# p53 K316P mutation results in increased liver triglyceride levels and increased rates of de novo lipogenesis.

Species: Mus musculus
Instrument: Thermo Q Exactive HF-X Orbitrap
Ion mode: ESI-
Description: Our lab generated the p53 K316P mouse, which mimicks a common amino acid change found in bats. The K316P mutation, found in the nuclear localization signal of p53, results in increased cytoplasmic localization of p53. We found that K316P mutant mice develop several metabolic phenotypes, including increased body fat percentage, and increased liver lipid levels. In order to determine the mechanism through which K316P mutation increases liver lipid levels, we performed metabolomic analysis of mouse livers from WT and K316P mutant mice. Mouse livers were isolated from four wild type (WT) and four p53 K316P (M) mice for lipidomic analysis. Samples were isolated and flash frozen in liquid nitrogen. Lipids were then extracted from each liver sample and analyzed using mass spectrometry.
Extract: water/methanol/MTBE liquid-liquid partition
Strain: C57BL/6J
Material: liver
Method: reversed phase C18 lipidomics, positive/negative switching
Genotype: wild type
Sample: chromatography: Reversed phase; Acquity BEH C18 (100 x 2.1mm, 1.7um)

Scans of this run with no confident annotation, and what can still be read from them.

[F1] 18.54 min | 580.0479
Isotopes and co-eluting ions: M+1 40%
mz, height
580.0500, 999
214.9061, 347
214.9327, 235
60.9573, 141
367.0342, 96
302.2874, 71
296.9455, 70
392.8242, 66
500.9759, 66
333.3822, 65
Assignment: Likely inorganic or metal-containing ion. Estimated probability 0.80.

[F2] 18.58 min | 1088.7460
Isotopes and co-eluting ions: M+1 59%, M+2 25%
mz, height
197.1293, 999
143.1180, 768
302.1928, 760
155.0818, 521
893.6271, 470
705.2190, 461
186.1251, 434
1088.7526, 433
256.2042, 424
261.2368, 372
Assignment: Ion formula probably C55H98N11O11-. A better scan would help confirm this. Estimated probability 0.70.
Structure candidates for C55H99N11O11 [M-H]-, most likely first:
CCC1NC(=O)CN(C)C(=O)C(C(C)C)N(C)C(=O)C(CC(C)C)N(C)C(=O)C(CC(C)C)N(C)C(=O)C(C)NC(=O)C(C)NC(=O)C(CC(C)C)N(C)C(=O)C(C(C)C)NC(=O)C(CC(C)C)N(C)C(=O)CN(C)C1=O, p=0.10
other, p=0.90
Annotated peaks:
1088.7526 C55H98N11O11- precursor
256.2042 C13H26N3O2-
186.1251 C8H16N3O2-
155.0818 C5H9N5O-•

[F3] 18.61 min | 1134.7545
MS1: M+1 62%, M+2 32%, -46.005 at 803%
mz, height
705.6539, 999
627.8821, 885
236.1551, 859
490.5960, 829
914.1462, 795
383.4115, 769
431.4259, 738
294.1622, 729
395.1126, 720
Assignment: Ion formula probably C56H100N11O13-. Another ion of the same compound would help confirm this. Estimated probability 0.70.
Annotated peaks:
383.4115 C23H51N4-
294.1622 C18H20N3O-

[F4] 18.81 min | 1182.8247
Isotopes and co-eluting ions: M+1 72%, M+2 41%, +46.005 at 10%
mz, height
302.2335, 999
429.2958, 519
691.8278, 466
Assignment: Ion formula probably C62H108N11O11-. Another ion of the same compound would help confirm this. Estimated probability 0.64.

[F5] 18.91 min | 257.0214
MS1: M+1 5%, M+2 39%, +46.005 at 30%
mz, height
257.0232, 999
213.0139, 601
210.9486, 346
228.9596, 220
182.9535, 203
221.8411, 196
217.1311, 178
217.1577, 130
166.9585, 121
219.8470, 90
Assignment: Reads as nickel adduct ion (NiC6H16N2O3Cl-). Estimated probability 0.73.

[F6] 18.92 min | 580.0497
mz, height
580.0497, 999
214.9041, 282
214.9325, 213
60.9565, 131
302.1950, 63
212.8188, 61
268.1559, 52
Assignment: Likely inorganic or metal-containing ion. Estimated probability 0.80.

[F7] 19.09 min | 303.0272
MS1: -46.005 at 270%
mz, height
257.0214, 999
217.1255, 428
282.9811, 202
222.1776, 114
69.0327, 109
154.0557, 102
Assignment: Likely inorganic or metal-containing ion. A better scan would help confirm this. Estimated probability 0.78.

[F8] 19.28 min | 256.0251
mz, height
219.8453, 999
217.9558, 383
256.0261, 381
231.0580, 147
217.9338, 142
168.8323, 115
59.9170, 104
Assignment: Likely inorganic or metal-containing ion. Estimated probability 0.80.

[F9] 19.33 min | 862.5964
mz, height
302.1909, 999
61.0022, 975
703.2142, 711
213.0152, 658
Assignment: Ion formula probably C49H85NO9P-. The spectrum may be mixed.

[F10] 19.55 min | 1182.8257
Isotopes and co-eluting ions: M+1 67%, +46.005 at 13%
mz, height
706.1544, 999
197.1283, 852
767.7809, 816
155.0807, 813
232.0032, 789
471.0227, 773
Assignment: Ion formula probably C62H108N11O11-. Another ion of the same compound would help confirm this. Estimated probability 0.68.
Annotated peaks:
767.7809 C52H99N2O-

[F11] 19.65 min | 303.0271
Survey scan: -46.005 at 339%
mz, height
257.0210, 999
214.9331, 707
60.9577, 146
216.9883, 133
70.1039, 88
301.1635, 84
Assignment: Likely inorganic or metal-containing ion. Estimated probability 0.80.

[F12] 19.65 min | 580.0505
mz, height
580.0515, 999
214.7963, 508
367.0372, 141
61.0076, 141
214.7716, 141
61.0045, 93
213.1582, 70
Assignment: Likely inorganic or metal-containing ion. A better scan would help confirm this. Estimated probability 0.78.

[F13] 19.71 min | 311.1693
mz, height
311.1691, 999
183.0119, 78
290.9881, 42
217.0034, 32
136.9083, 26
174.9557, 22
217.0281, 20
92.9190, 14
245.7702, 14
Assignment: C17H27O3S-; most likely C17H28O3S as [M-H]-. No structure assigned.

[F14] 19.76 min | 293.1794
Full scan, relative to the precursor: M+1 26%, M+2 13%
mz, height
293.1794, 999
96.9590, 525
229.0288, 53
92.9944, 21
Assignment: C14H29O4S-; most likely C14H30O4S as [M-H]-. No structure assigned.

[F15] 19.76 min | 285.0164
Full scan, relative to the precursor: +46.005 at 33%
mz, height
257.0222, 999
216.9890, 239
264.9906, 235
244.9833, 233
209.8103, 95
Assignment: Losses from the precursor: CO to 257.0222. Tentative formulas, best first: C11H10O7P- 0.35.

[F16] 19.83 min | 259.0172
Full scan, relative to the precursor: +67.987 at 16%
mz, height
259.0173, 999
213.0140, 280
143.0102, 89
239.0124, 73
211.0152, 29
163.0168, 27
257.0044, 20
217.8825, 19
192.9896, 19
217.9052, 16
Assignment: Losses from the precursor: HF to 239.0124, CH4S to 211.0152.

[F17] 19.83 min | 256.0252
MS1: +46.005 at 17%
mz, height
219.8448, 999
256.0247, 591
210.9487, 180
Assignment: Likely inorganic or metal-containing ion. A better scan would help confirm this. Estimated probability 0.78.

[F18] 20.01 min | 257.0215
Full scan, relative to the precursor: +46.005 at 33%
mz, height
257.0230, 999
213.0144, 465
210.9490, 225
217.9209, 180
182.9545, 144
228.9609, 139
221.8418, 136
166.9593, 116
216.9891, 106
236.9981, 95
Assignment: Reads as nickel adduct ion (NiC6H16N2O3Cl-). Estimated probability 0.73.
